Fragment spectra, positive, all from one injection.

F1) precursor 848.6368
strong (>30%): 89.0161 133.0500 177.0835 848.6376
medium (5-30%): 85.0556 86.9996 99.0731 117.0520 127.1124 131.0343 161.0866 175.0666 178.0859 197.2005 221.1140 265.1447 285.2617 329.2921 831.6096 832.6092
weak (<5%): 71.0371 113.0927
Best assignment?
Mass differences fit NH3 to 831.6096. Small ions: 131.0343 C5H7O4+. No formula scored well. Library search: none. Elutes at 3.9 min.

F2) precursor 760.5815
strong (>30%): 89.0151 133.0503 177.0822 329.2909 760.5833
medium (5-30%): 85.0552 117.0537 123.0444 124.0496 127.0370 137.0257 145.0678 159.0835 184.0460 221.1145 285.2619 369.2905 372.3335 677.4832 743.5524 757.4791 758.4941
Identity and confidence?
Mass differences fit NH3 to 743.5524. No formula scored well. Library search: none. Elutes at 3.9 min.

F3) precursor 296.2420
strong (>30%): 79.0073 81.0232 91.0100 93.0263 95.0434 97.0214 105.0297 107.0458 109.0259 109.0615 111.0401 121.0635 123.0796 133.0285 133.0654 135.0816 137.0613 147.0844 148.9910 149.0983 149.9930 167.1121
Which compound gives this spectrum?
No formula scored well. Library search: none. Elutes at 3.5 min.

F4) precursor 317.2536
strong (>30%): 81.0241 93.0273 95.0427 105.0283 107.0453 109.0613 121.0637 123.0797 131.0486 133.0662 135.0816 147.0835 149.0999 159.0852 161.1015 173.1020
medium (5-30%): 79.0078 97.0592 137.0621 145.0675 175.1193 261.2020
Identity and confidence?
No formula scored well. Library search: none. Elutes at 3.2 min.

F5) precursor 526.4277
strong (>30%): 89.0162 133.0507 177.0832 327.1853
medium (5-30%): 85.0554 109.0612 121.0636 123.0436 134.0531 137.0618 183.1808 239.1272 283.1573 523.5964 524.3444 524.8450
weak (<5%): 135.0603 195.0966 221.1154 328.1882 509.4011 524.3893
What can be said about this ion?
Small ions: 133.0507 C6H5N4+. No formula scored well. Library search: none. Elutes at 3.8 min.

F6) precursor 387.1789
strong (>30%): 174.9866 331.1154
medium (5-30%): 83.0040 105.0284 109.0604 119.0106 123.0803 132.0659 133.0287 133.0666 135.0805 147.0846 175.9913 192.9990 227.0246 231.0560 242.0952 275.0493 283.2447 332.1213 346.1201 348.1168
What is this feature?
Mass differences fit C4H8 to 331.1154. Small ions: 135.0805 C9H11O+, 132.0659 C5H10NO3+, 123.0803 C8H11O+. No formula scored well. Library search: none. Elutes at 3.3 min.

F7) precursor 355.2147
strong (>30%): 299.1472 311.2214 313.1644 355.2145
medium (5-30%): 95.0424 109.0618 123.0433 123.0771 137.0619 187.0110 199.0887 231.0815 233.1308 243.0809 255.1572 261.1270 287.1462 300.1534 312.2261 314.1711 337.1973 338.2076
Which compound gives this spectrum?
No formula scored well. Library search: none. Elutes at 4.0 min.

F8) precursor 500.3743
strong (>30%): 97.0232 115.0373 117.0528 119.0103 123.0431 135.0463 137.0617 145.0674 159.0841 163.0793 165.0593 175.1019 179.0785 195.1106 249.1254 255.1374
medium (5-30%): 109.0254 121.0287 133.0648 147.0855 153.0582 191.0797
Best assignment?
Ion formula probably C31H50NO4+. Much of the strong signal is not assigned to this ion. Elutes at 3.0 min.

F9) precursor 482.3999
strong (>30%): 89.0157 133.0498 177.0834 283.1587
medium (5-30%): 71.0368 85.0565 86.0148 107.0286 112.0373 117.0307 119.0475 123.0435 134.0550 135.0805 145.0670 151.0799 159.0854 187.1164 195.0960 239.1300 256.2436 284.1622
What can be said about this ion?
Small ions: 135.0805 C9H11O+, 133.0498 C5H9O4+. No formula scored well. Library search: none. Elutes at 3.8 min.

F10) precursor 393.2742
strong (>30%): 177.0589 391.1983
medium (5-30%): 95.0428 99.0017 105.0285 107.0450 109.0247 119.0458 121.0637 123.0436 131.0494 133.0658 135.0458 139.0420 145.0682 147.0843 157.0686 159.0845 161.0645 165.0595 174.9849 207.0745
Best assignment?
No formula scored well. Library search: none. Elutes at 2.9 min.

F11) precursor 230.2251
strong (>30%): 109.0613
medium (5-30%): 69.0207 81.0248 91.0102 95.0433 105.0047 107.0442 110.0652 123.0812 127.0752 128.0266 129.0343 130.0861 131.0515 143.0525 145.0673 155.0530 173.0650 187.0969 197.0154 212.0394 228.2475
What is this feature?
No formula scored well. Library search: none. Elutes at 3.0 min.

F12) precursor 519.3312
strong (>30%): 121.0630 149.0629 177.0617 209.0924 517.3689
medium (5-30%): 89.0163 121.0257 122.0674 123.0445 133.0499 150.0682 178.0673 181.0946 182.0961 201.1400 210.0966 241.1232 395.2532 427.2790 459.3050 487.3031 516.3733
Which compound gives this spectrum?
Mass differences fit CH4O to 487.3031. Small ions: 133.0499 C5H9O4+. No formula scored well. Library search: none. Elutes at 3.8 min.

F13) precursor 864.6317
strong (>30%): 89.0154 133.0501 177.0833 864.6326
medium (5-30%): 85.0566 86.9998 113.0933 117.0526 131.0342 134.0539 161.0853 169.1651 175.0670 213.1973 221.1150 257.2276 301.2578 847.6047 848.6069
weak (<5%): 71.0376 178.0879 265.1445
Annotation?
Mass differences fit NH3 to 847.6047. Small ions: 131.0342 C5H7O4+. No formula scored well. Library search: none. Elutes at 3.6 min.

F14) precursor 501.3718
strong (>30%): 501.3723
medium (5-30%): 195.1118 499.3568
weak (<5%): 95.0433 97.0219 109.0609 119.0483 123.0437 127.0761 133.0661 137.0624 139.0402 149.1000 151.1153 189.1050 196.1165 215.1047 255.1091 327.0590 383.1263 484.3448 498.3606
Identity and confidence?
No formula scored well. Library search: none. Elutes at 4.0 min.

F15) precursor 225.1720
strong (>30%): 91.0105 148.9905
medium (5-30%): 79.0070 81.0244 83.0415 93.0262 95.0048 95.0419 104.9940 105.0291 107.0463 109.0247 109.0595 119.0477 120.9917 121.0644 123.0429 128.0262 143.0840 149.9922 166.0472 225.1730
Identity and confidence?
No formula scored well. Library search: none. Elutes at 3.1 min.

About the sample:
Mass spectrometer: impact HD
Extract: methanol; C18 solid phase extraction
Material: culture supernatant (exometabolome)
Run type: medium control
Title: Pseudo-nitzschia multistriata
